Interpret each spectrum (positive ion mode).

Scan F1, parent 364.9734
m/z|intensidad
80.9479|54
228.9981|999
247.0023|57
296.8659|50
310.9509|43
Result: Tentative formulas, best first: C10H6FN2O10S+ (score 0.38, explains 43%). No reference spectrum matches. Collision energy 15.

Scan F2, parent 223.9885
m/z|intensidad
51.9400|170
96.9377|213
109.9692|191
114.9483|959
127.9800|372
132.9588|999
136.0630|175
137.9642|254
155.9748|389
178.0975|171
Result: Reads as inorganic or metal-containing ion. Collision energy 50.

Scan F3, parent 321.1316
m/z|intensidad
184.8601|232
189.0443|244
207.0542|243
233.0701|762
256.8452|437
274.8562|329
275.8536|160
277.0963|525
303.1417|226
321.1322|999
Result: Best ion formula, uncertain: C12H26KO7+. Another ion of the same compound would help confirm this. Some main peaks are unassigned, so the spectrum may be mixed. Collision energy 30.

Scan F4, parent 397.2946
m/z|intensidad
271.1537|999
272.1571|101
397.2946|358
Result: Tentative formulas, best first: C23H41O5+ (score 0.34, explains 48%). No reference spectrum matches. Collision energy 10.

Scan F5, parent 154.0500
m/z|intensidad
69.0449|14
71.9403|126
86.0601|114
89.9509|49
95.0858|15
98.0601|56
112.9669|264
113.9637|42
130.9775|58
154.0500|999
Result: Best ion formula, uncertain: C7H8NO3+. The call may need more than this one scan. Collision energy 20.

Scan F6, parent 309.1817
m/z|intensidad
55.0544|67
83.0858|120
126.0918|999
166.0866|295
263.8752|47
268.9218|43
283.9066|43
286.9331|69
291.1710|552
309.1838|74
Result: Neutral losses: H2O to 291.1710. Tentative formulas, best first: C16H25N2O4+ (score 0.89, explains 57%). The first would be C16H24N2O4 as [M+H]+. If C16H25N2O4+: fragment formulas: 291.1710 C16H23N2O3+, 166.0866 C9H12NO2+, 126.0918 C7H12NO+, 83.0858 C6H11+, 55.0544 C4H7+. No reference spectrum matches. Collision energy 25.

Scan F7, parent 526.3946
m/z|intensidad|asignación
89.0599|107|C4H9O2+
133.0859|91|C6H13O3+
227.2005|999|C14H27O2+
228.9982|127|
Result: [M+NH4]+ of C26H52O9; probably CCCCCCCCCCCC(=O)OCCOCCOCCOCCOCCOCCOCCO or a near isomer. Class: Fatty Acyls. Collision energy 30.
Chance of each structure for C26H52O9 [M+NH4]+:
CCCCCCCCCCCC(=O)OCCOCCOCCOCCOCCOCCOCCO (71%)
something else (29%)

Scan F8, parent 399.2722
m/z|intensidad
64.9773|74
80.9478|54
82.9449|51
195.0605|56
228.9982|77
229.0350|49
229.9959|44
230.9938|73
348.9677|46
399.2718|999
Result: No confident formula. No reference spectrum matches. Collision energy 40.

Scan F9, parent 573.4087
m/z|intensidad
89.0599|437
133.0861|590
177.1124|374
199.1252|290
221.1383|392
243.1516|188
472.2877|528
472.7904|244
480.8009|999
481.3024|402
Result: Small ions: 133.0861 C6H13O3+, 89.0599 C4H9O2+. No confident formula. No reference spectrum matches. Collision energy 15.

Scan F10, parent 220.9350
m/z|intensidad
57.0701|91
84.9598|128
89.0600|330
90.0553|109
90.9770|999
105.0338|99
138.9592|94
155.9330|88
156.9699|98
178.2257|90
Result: Reads as inorganic or metal-containing ion. This scan alone may not settle the call. Collision energy 30.

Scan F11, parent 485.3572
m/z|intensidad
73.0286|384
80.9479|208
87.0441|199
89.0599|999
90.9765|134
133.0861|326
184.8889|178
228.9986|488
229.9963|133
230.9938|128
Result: Small ions: 133.0861 C6H13O3+, 89.0599 C4H9O2+, 87.0441 C4H7O2+, 73.0286 C3H5O2+. No confident formula. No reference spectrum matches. Collision energy 50.

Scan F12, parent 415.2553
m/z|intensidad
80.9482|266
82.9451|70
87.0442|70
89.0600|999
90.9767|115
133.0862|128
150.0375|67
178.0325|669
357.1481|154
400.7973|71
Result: Best ion formula, uncertain: C18H39O10+. Another ion of the same compound would help confirm this. Collision energy 40.

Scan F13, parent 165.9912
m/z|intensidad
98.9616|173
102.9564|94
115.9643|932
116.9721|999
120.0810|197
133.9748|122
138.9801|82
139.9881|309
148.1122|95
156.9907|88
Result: Reads as inorganic or metal-containing ion. Collision energy 30.

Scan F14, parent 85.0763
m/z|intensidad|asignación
56.0497|20|C3H6N+ (CH3N lost)
56.9650|19|
85.0762|999|C4H9N2+ precursor
Result: Best ion formula, uncertain: C4H9N2+. Collision energy 20.

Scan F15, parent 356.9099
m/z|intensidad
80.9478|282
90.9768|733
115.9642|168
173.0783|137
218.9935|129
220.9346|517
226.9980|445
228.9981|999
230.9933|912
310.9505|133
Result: No confident formula. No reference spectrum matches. Collision energy 30.

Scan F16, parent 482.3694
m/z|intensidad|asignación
80.9478|58|
89.0599|142|C4H9O2+
133.0862|115|C6H13O3+
173.0786|44|
178.2280|73|
227.2007|999|C14H27O2+
228.9982|106|
230.9936|61|
Result: Tentatively CCCCCCCCCCCC(=O)OCCOCCOCCOCCOCCOCCO or a related isomer (C24H48O8, [M+NH4]+). Class: Fatty Acyls. Collision energy 30.
Chance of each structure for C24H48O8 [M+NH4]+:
CCCCCCCCCCCC(=O)OCCOCCOCCOCCOCCOCCO (53%)
something else (47%)

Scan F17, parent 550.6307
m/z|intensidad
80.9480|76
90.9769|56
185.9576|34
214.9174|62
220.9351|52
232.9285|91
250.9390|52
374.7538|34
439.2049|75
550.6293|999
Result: Reads as inorganic or metal-containing ion. Collision energy 30.

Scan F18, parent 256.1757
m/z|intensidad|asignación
133.0860|72|C6H13O3+
214.9174|59|
229.0358|42|
232.9282|109|
233.9002|55|
239.1489|999|C10H23O6+ (NH3 lost)
250.9387|53|
Result: Best ion formula, uncertain: C10H26NO6+. Collision energy 10.
Chance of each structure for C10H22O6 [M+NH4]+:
pentaethylene glycol, OCCOCCOCCOCCOCCO (30%)
something else (70%)

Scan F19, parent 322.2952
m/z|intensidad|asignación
80.9481|104|
89.0600|130|
151.0966|999|C6H15O4+
184.8891|100|
228.9988|95|
258.8445|103|
276.8535|110|
281.8599|134|
299.8707|149|
305.2686|398|C17H37O4+ (NH3 lost)
Result: Tentatively 2-[2-(2-undecoxyethoxy)ethoxy]ethanol, CCCCCCCCCCCOCCOCCOCCO or a related isomer (C17H36O4, [M+NH4]+). Class: Organooxygen compounds. Collision energy 15.
Chance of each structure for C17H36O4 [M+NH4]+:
2-[2-(2-undecoxyethoxy)ethoxy]ethanol, CCCCCCCCCCCOCCOCCOCCO (41%)
something else (59%)

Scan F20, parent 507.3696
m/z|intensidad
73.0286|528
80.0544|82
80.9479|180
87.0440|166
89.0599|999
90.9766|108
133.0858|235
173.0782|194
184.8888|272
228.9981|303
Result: Small ions: 133.0858 C6H13O3+, 89.0599 C4H9O2+, 87.0440 C4H7O2+, 73.0286 C3H5O2+. No confident formula. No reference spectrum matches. Collision energy 60.

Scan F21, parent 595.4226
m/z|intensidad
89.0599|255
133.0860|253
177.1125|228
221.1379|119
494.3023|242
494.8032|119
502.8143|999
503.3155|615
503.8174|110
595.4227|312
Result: Small ions: 133.0860 C6H13O3+, 89.0599 C4H9O2+. No confident formula. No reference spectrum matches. Collision energy 15.

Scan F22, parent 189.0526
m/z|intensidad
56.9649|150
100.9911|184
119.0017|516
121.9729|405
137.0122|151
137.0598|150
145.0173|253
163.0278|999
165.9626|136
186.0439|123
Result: Best ion formula, uncertain: C6H14KO4+. Another ion of the same compound would help confirm this. Some main peaks are unassigned, so the spectrum may be mixed. Collision energy 15.

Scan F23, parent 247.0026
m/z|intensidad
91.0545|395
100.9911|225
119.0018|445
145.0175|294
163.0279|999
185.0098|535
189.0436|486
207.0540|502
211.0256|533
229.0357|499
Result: Reads as inorganic or metal-containing ion. This scan alone may not settle the call. Collision energy 30.

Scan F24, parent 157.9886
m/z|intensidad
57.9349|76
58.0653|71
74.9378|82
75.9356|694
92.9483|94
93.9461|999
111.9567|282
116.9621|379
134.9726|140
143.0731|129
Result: Reads as inorganic or metal-containing ion. Collision energy 40.

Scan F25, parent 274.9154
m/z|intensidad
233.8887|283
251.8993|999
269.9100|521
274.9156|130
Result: Reads as inorganic or metal-containing ion. Collision energy 10.

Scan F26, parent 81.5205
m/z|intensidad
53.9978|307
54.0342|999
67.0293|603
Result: No confident formula. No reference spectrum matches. Collision energy 40.

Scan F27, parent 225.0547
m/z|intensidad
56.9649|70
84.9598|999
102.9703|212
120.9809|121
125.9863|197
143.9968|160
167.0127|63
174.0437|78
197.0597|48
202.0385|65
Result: Likely calcium adduct ion: CaC8H13N2O3+. Collision energy 40.

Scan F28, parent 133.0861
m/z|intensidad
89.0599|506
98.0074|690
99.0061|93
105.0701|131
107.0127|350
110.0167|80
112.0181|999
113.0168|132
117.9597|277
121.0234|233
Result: Best ion formula, uncertain: C6H13O3+. Possibly formed in the source. Some main peaks are unassigned, so the spectrum may be mixed. Collision energy 20.

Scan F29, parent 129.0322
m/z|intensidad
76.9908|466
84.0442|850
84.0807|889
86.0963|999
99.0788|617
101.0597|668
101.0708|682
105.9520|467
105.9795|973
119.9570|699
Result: No confident formula. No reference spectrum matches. Collision energy 10.

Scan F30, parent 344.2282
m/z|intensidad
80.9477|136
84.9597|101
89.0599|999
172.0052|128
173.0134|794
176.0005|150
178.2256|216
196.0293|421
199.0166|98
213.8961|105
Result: [M+NH4]+ of C14H30O8; best candidate, uncertain: heptaethylene glycol, OCCOCCOCCOCCOCCOCCOCCO. Some main peaks are unassigned, so the spectrum may be mixed. Collision energy 60.

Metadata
Study organism: Homo sapiens
Title: Recurrent unidentified spectra of human urine (consensus spectra)
